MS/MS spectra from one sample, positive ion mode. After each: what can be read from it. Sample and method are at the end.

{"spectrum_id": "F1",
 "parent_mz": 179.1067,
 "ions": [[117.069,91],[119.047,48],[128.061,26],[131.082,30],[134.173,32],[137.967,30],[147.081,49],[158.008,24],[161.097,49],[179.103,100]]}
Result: Losses from the precursor: H2O to 161.097, CH4O to 147.081. Retention 2.2 min.

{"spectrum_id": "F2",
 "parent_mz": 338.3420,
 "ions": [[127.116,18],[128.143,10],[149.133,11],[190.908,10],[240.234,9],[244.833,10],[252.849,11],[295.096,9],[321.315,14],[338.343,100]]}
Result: Tentative composition C22H44NO+. Retention 9.9 min.

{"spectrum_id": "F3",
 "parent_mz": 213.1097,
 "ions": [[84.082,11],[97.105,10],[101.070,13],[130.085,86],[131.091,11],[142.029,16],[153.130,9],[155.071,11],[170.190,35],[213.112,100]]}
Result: Unassigned. Retention 12.1 min.

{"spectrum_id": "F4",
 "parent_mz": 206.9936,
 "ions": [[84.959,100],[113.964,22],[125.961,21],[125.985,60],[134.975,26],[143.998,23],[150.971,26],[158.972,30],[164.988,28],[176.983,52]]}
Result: Losses from the precursor: CH2O to 176.983. Retention 15.0 min.

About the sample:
Acquired on: maXis
Run type: blank
Data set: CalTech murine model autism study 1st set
